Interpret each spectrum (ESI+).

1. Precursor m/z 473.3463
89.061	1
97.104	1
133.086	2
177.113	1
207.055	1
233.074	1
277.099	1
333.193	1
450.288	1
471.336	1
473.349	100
Tentative composition C24H50NaO7+. This scan alone may not settle the call. It comes off at 7.3 min.

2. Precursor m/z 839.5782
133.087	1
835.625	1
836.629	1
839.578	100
Tentative composition C41H84NaO15+. This scan alone may not settle the call. It comes off at 7.3 min.

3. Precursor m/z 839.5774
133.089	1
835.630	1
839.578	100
Tentative composition C41H84NaO15+. This scan alone may not settle the call. It comes off at 7.4 min.

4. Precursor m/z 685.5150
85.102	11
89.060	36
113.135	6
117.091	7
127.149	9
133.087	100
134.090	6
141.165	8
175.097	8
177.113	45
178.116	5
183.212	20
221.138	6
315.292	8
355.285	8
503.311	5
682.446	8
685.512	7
Likely formula C35H72O12 ([M+H]+, ion C35H73O12+). Likely class: Organooxygen compounds. (p = 0.89). It comes off at 7.4 min.
Ranked candidates for C35H72O12 [M+H]+: CCCCCCCCCCCCCOCCOCCOCCOCCOCCOCCOCCOCCOCCOCCOCCO 0.42; CC(C)CCCCCCCCCCOCCOCCOCCOCCOCCOCCOCCOCCOCCOCCOCCO 0.05; other 0.53

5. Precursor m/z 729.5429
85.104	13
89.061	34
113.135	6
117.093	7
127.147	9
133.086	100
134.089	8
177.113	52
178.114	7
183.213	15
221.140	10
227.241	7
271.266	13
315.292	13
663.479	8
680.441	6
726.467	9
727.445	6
Tentative composition C37H77O13+. Another ion of the same compound would help confirm this. (p = 0.80). It comes off at 7.4 min.

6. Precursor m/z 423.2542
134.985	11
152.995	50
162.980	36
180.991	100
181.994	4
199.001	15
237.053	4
[M+H]+ of C20H39O7P; best candidate, uncertain: dibutyl 2-dibutoxyphosphorylbutanedioate, CCCCOC(=O)CC(C(=O)OCCCC)P(=O)(OCCCC)OCCCC. This scan alone may not settle the call. (p = 0.54). It comes off at 7.5 min.
Ranked candidates for C20H39O7P [M+H]+: dibutyl 2-dibutoxyphosphorylbutanedioate, CCCCOC(=O)CC(C(=O)OCCCC)P(=O)(OCCCC)OCCCC 0.54; other 0.46

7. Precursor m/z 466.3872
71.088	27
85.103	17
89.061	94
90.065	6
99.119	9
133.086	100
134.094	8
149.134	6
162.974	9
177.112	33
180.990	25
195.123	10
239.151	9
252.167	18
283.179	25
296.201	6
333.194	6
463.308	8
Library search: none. No formula scored well. Low-mass fragments fit 149.134 C11H17+, 89.061 C4H9O2+, 85.103 C6H13+. Commonly read as 89.061 (polyethylene glycol unit), though other structures fit. It comes off at 7.5 min.

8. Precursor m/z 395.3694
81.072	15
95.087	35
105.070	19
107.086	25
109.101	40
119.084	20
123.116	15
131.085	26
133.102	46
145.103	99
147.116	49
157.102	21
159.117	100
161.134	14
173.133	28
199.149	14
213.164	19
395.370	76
Likely formula C29H50O2 ([M+H-2H2O]+, ion C29H47+). Likely class: Steroids and steroid derivatives. (p = 0.89). It comes off at 7.8 min.

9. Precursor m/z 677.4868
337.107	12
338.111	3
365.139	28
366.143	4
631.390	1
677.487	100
Tentative composition C34H70NaO11+. Another ion of the same compound would help confirm this. It comes off at 7.8 min.

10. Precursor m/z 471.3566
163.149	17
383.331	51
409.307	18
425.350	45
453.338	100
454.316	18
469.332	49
Tentative composition C29H47N2O3+. This scan alone may not settle the call. It comes off at 7.9 min.

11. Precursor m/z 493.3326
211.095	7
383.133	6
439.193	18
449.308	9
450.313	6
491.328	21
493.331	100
Tentative composition C30H46NaO4+. Another ion of the same compound would help confirm this. It comes off at 8.0 min.

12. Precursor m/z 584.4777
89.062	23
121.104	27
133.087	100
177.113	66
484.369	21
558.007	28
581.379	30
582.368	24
Peaks explained: 177.113 C8H17O4+, 133.087 C6H13O3+. [M+NH4]+ of C30H62O9; a weak lead is CCCCCCCCCCCCCCOCCOCCOCCOCCOCCOCCOCCOCCO or something close to it. (p = 0.65). It comes off at 8.1 min.
Ranked candidates for C30H62O9 [M+NH4]+: CCCCCCCCCCCCCCOCCOCCOCCOCCOCCOCCOCCOCCO 0.65; other 0.35

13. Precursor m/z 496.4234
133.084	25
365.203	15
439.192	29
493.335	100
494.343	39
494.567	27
Tentative composition C26H58NO7+. This scan alone may not settle the call. Some main peaks are unassigned, so the spectrum may be mixed. It comes off at 8.1 min.

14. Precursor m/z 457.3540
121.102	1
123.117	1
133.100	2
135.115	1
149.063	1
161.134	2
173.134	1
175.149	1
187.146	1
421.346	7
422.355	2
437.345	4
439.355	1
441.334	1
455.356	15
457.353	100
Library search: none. No formula scored well. Precursor loses HF to 437.345. Low-mass fragments fit 121.102 C9H13+. It comes off at 8.1 min.

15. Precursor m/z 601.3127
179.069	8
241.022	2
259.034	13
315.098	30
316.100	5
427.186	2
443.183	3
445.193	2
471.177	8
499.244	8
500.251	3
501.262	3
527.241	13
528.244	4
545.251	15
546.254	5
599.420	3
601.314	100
Likely formula C28H51O10P ([M+Na]+, ion C28H51NaO10P+). This scan alone may not settle the call. (p = 0.78). It comes off at 8.2 min.

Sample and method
Source: Homo sapiens
Acquired on: maXis
Preparation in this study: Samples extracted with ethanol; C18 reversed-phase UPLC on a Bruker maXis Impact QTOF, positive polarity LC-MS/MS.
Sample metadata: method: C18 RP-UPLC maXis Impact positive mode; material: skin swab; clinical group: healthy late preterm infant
